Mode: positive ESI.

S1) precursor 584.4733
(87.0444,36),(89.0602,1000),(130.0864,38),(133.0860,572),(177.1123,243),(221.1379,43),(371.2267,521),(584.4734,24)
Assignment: Tentatively CCCCCCCCCCCCCCOCCOCCOCCOCCOCCOCCOCCOCCO or a related isomer (C30H62O9, [M+NH4]+). Likely class: Organooxygen compounds. (p = 0.60). Retention time: 482 s.
Fragment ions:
  89.0602 C4H9O2+
  133.0860 C6H13O3+
  177.1123 C8H17O4+
  584.4734 C30H66NO9+ precursor
Structure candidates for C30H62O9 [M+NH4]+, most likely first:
  60% CCCCCCCCCCCCCCOCCOCCOCCOCCOCCOCCOCCOCCO
  40% other

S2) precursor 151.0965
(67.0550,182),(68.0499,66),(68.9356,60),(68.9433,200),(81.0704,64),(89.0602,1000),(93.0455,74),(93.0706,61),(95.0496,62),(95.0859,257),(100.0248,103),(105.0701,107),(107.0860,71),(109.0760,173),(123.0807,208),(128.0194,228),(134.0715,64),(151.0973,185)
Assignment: Fragments with one fitting formula: 134.0715 C7H8N3+, 109.0760 C6H9N2+, 89.0602 C4H9O2+, 68.0499 C4H6N+. Candidate ion formulas, none certain: C6H15O4+ 0.37. Retention time: 482 s.

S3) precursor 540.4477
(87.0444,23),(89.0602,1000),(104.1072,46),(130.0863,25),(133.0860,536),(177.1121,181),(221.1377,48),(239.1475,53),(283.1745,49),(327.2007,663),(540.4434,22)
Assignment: Tentatively CCCCCCCCCCCCCCOCCOCCOCCOCCOCCOCCOCCO or a related isomer (C28H58O8, [M+NH4]+). Likely class: Organooxygen compounds. (p = 0.60). Retention time: 483 s.
Structure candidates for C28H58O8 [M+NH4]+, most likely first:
  60% CCCCCCCCCCCCCCOCCOCCOCCOCCOCCOCCOCCO
  40% other

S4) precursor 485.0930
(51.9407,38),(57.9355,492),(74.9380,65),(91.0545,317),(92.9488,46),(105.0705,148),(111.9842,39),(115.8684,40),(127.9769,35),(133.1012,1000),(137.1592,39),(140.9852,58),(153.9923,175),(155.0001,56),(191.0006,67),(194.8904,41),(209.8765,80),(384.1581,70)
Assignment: Fragments with one fitting formula: 133.1012 C10H13+, 105.0705 C8H9+, 91.0545 C7H7+. Retention time: 484 s.

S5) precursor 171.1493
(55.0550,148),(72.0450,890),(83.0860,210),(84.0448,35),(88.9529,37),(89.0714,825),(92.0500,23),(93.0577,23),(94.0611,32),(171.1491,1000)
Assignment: [M+H]+ of C9H18N2O; best candidate, uncertain: 3-Cyclohexyl-1,1-dimethylurea, CN(C)C(=O)NC1CCCCC1. (p = 0.55). Retention time: 486 s.
Fragment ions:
  55.0550 C4H7+
  72.0450 C3H6NO+ loss of C6H13N
  83.0860 C6H11+ loss of C3H8N2O
  89.0714 C3H9N2O+ loss of C6H10
  171.1491 C9H19N2O+ precursor
Structure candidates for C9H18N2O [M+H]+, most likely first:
  55% 3-Cyclohexyl-1,1-dimethylurea, CN(C)C(=O)NC1CCCCC1
  45% other

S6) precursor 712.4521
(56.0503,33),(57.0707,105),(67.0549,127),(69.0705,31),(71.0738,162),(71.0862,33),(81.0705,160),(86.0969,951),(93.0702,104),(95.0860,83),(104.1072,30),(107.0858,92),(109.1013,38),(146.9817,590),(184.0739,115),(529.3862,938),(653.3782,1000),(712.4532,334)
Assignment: A weak lead: PC 28:2;O, C36H68NO9P, [M+Na]+. (p = 0.54). Retention time: 487 s.
Fragment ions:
  57.0707 C4H9+
  67.0549 C5H7+
  81.0705 C6H9+
  86.0969 C5H12N+
  93.0702 C7H9+
  95.0860 C7H11+
  107.0858 C8H11+
  146.9817 C2H5NaO4P+
  653.3782 C33H59NaO9P+ loss of C3H9N
  712.4532 C36H68NNaO9P+ precursor

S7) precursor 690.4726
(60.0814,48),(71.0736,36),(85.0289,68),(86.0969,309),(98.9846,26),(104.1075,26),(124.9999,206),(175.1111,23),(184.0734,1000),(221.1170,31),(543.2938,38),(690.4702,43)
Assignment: Fragments with one fitting formula: 86.0969 C5H12N+, 85.0289 C4H5O2+. Candidate ion formulas, none certain: C36H69NO9P+ 0.21. Retention time: 488 s.

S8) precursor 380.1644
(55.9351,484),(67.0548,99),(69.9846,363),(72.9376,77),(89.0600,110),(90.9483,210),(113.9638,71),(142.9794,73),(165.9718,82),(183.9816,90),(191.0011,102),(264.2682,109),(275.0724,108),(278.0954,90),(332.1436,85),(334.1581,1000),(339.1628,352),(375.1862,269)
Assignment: Likely iron adduct ion: FeC18H29N4Na+. (p = 0.70). Retention time: 489 s.

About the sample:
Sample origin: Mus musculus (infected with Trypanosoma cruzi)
Instrument: Q Exactive
Material: blood plasma
Latitude and longitude as deposited: 35.19 N, 97.44 W
Health: acute Chagas disease
Treatment: carnitine
Extract: methanol (100%)
Method: polar C18, positive mode, Q Exactive
Dataset: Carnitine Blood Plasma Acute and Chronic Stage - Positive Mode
